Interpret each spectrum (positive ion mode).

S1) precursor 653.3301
359.1700; 18%
506.3292; 7% C29H48NO4S+
513.2221; 41%
551.3226; 11%
567.5010; 7%
569.2650; 100%
584.5394; 11%
585.3458; 87% C32H49N4O4S+
595.4119; 7%
597.2663; 45%
617.5425; 9%
625.5112; 5%
634.6514; 17%
635.4157; 67%
-> Best ion formula, uncertain: C33H50N4NaO6S+. This scan alone may not settle the call. It comes off at 522 s.
Chance of each structure for C33H50N4O6S [M+Na]+: Remikiren, CC(C)(C)S(=O)(=O)CC(Cc1ccccc1)C(=O)NC(Cc1cnc[nH]1)C(=O)NC(CC1CCCCC1)C(O)C(O)C1CC1, p=25%; other, p=75%

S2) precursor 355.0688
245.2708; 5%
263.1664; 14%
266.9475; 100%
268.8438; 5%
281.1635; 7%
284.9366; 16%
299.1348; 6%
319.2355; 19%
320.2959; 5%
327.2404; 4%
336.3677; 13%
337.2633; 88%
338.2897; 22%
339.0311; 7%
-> Likely siloxane background ion. This scan alone may not settle the call. It comes off at 531 s.

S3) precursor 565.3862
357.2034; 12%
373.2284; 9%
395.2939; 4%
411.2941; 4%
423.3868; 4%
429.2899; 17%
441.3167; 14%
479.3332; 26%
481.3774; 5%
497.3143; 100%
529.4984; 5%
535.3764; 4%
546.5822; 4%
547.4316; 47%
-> Best ion formula, uncertain: C36H53O5+. This scan alone may not settle the call. Much of the strong signal is not assigned to this ion. It comes off at 533 s.

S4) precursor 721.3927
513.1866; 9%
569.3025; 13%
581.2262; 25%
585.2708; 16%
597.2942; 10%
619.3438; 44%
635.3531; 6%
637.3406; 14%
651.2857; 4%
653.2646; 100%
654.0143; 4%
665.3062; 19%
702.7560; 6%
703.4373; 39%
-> Best ion formula, uncertain: C43H53N4O6+. This scan alone may not settle the call. Much of the strong signal is not assigned to this ion. It comes off at 529 s.

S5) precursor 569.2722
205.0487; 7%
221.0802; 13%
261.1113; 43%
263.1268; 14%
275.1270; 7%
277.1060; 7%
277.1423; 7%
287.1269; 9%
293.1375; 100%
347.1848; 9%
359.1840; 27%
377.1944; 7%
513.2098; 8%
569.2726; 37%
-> Ranked ion formulas (unconfirmed): C32H41O9+ (score 0.78, explains 100%). The first would be C32H40O9 as [M+H]+. Assuming C32H41O9+: assigned ions: 513.2098 C28H33O9+, 377.1944 C21H29O6+, 359.1840 C21H27O5+, 347.1848 C20H27O5+, 293.1375 C16H21O5+, 287.1269 C17H19O4+, 277.1423 C16H21O4+, 277.1060 C15H17O5+, 275.1270 C16H19O4+, 263.1268 C15H19O4+, 261.1113 C15H17O4+, 221.0802 C12H13O4+, 205.0487 C11H9O4+. It comes off at 523 s.

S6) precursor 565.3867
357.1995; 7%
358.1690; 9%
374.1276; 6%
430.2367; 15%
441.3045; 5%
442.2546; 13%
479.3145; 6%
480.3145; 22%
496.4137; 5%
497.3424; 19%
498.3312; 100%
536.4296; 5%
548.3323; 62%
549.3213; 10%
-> Best ion formula, uncertain: C36H53O5+. This scan alone may not settle the call. It comes off at 531 s.

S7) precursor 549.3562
133.1007; 67% C10H13+
275.1269; 20% C17H15N4+
277.1425; 24%
293.1374; 100% C17H17N4O+
337.1789; 27%
355.1895; 36% C23H23N4+
357.1703; 17% C22H21N4O+
393.2411; 31%
395.2203; 30% C26H27N4+
413.2306; 39% C26H29N4O+
425.2306; 34% C27H29N4O+
463.2824; 18% C31H35N4+
481.2926; 34% C31H37N4O+
549.3501; 28%
-> Best ion formula, uncertain: C36H45N4O+. This scan alone may not settle the call. It comes off at 531 s.

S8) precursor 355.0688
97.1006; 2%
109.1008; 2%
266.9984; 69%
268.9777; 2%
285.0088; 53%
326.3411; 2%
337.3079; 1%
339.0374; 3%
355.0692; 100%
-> Likely siloxane background ion. It comes off at 530 s.

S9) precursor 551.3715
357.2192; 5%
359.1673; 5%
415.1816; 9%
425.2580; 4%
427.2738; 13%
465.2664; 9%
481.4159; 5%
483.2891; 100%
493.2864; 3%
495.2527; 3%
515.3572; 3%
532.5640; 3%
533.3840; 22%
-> Best ion formula, uncertain: C35H51O5+. This scan alone may not settle the call. Much of the strong signal is not assigned to this ion. It comes off at 529 s.

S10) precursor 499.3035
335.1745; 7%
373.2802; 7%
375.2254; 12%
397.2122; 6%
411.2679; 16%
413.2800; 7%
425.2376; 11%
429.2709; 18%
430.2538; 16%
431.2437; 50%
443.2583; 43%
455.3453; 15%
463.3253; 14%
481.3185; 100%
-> Best ion formula, uncertain: C30H43O6+. This scan alone may not settle the call. Much of the strong signal is not assigned to this ion. It comes off at 528 s.

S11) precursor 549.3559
275.1275; 14% C17H15N4+
277.1428; 23% C17H17N4+
287.1277; 10% C18H15N4+
293.1375; 11% C17H17N4O+
299.1268; 10% C19H15N4+
339.1586; 10% C22H19N4+
355.1898; 30% C23H23N4+
357.1692; 100% C22H21N4O+
407.2210; 22% C27H27N4+
413.2319; 12% C26H29N4O+
425.2312; 41% C27H29N4O+
463.2830; 11% C31H35N4+
481.2928; 29% C31H37N4O+
549.3511; 28% C36H45N4O+ (precursor)
-> Best ion formula, uncertain: C36H45N4O+. This scan alone may not settle the call. It comes off at 522 s.

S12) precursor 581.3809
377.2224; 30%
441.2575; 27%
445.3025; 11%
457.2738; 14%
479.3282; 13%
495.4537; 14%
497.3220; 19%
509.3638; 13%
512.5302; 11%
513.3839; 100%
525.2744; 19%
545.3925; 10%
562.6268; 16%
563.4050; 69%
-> Best ion formula, uncertain: C36H53O6+. This scan alone may not settle the call. Much of the strong signal is not assigned to this ion. It comes off at 526 s.

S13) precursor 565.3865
135.1164; 18% C10H15+
235.0957; 40% C13H15O4+
283.1320; 21% C18H19O3+
289.1425; 81% C17H21O4+
291.1581; 49% C17H23O4+
307.1531; 100% C17H23O5+
339.1943; 36% C22H27O3+
355.1895; 75% C22H27O4+
357.2050; 48% C22H29O4+
373.1997; 52% C22H29O5+
411.2520; 24% C26H35O4+
423.2521; 21% C27H35O4+
441.2628; 21% C27H37O5+
497.3258; 22% C31H45O5+
-> Best ion formula, uncertain: C36H53O5+. It comes off at 521 s.

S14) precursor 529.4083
95.0849; 34% C7H11+
97.1005; 22% C7H13+
109.1007; 29% C8H13+
121.1007; 22% C9H13+
135.1164; 27% C10H15+
317.3193; 27% C23H41+
335.3297; 47% C23H43O+
345.3142; 40%
363.3245; 100% C24H43O2+
381.3352; 47% C24H45O3+
399.3456; 32% C24H47O4+
437.3613; 70% C27H49O4+
455.3718; 98% C27H51O5+
529.4097; 50% C30H57O7+ (precursor)
-> Best ion formula, uncertain: C30H57O7+. It comes off at 521 s.

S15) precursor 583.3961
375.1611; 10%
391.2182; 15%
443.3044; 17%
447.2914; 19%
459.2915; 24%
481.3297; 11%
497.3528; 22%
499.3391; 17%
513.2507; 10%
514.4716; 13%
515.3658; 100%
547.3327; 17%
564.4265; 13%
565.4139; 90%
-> The ion is C36H55O6+. This scan alone may not settle the call. Much of the strong signal is not assigned to this ion. It comes off at 523 s.

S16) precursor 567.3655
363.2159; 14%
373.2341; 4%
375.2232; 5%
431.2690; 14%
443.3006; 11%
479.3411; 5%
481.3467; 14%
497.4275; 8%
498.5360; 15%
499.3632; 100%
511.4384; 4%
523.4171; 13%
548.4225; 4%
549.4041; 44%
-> Best ion formula, uncertain: C35H51O6+. This scan alone may not settle the call. Much of the strong signal is not assigned to this ion. It comes off at 525 s.

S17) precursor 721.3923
137.1322; 14% C10H17+
221.0802; 28% C12H13O4+
277.1061; 37%
279.1218; 19%
287.1268; 42%
293.1375; 100%
343.1893; 52%
359.1842; 53%
361.2001; 13%
501.2106; 26% C28H29N4O5+
513.2101; 47% C29H29N4O5+
569.2732; 29% C33H37N4O5+
581.2738; 13% C34H37N4O5+
585.2666; 27% C33H37N4O6+
-> Best ion formula, uncertain: C43H53N4O6+. This scan alone may not settle the call. It comes off at 519 s.

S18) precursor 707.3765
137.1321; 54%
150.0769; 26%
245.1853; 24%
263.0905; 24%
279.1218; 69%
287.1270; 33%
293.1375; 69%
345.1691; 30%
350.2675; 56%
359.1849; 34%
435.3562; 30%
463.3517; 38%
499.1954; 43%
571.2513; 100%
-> Ranked ion formulas (unconfirmed): C29H59N2O17+ (score 0.17, explains 96%). By mass alone: 150.0769 C6H8N5+, 137.1321 C10H17+. It comes off at 518 s.

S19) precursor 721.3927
221.0800; 22% C12H13O4+
261.1121; 15%
277.1063; 31%
277.1421; 14% C16H21O4+
279.1219; 19%
287.1269; 28%
293.1376; 100%
343.1898; 45%
359.1838; 52%
361.2010; 12%
501.2094; 17% C28H29N4O5+
513.2106; 43% C29H29N4O5+
569.2729; 34% C33H37N4O5+
585.2676; 27% C33H37N4O6+
-> Best ion formula, uncertain: C43H53N4O6+. This scan alone may not settle the call. It comes off at 528 s.

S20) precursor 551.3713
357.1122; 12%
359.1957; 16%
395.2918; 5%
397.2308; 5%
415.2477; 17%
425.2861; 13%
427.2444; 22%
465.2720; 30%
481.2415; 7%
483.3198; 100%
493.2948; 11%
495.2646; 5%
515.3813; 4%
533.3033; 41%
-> Best ion formula, uncertain: C35H51O5+. This scan alone may not settle the call. Much of the strong signal is not assigned to this ion. It comes off at 519 s.

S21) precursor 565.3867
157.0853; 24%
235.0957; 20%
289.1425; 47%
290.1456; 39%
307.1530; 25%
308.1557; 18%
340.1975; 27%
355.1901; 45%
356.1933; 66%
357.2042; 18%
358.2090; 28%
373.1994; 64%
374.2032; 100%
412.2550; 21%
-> Best ion formula, uncertain: C36H53O5+. It comes off at 531 s.

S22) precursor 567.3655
135.1164; 23% C10H15+
275.1270; 20% C16H19O4+
293.1377; 48% C16H21O5+
355.1888; 29% C22H27O4+
363.1786; 51% C20H27O6+
373.1995; 28% C22H29O5+
375.1785; 100% C21H27O6+
413.2294; 29% C25H33O5+
431.2387; 23%
443.2388; 24%
481.2906; 23%
499.2989; 26%
549.2749; 20%
567.3599; 36% C35H51O6+ (precursor)
-> Likely formula C35H50O6 ([M+H]+, ion C35H51O6+). It comes off at 525 s.

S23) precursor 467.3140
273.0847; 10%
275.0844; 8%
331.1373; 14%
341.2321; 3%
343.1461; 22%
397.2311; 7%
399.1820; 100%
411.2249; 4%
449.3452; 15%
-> The ion is C30H43O4+. This scan alone may not settle the call. Much of the strong signal is not assigned to this ion. It comes off at 531 s.

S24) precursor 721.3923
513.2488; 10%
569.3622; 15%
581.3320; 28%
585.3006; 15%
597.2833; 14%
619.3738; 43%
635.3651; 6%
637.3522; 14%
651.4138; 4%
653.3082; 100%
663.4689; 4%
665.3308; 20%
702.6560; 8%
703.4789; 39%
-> Best ion formula, uncertain: C43H53N4O6+. This scan alone may not settle the call. It comes off at 519 s.

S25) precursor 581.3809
171.1376; 37% C10H19O2+
199.1689; 34% C12H23O2+
221.0804; 73% C12H13O4+
247.0957; 48% C14H15O4+
287.1270; 44% C17H19O4+
289.1422; 46% C17H21O4+
293.1375; 41% C16H21O5+
305.1376; 67% C17H21O5+
307.1531; 61% C17H23O5+
355.1898; 42% C22H27O4+
359.1842; 42% C21H27O5+
377.1944; 100% C21H29O6+
389.1943; 60% C22H29O6+
509.3256; 67% C32H45O5+
-> Best ion formula, uncertain: C36H53O6+. It comes off at 525 s.

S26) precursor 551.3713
221.0802; 12% C12H13O4+
275.1270; 25% C16H19O4+
277.1424; 17% C16H21O4+
289.1425; 10% C17H21O4+
293.1371; 10% C16H21O5+
301.1427; 9% C18H21O4+
339.1941; 14% C22H27O3+
341.1737; 28% C21H25O4+
343.1894; 13% C21H27O4+
357.2047; 20% C22H29O4+
359.1840; 100% C21H27O5+
397.2361; 16% C25H33O4+
409.2357; 11% C26H33O4+
427.2467; 14% C26H35O5+
-> Likely formula C35H50O5 ([M+H]+, ion C35H51O5+). It comes off at 519 s.

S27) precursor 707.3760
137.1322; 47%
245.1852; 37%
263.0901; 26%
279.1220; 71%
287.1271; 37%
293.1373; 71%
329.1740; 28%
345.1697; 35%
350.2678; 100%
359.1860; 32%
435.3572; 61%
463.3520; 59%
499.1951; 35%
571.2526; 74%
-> Ranked ion formulas (unconfirmed): C29H59N2O17+ (score 0.12, explains 100%). By mass alone: 137.1322 C10H17+. It comes off at 527 s.

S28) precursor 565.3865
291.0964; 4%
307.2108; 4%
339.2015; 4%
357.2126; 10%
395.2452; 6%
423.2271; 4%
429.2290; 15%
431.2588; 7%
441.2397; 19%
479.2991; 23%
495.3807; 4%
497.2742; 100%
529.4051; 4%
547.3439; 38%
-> Best ion formula, uncertain: C36H53O5+. This scan alone may not settle the call. Much of the strong signal is not assigned to this ion. It comes off at 521 s.

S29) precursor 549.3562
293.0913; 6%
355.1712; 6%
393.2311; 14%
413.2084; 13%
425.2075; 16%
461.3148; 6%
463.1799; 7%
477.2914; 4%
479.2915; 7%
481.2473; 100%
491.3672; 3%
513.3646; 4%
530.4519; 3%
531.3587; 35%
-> Best ion formula, uncertain: C36H45N4O+. This scan alone may not settle the call. Much of the strong signal is not assigned to this ion. It comes off at 531 s.

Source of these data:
Source given for the study: soil microbial community
MS platform: LTQ Orbitrap Velos Pro
Material: arid grassland soil
Method: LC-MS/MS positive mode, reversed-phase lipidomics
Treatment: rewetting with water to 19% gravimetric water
Time: 90 min after wet-up
Title: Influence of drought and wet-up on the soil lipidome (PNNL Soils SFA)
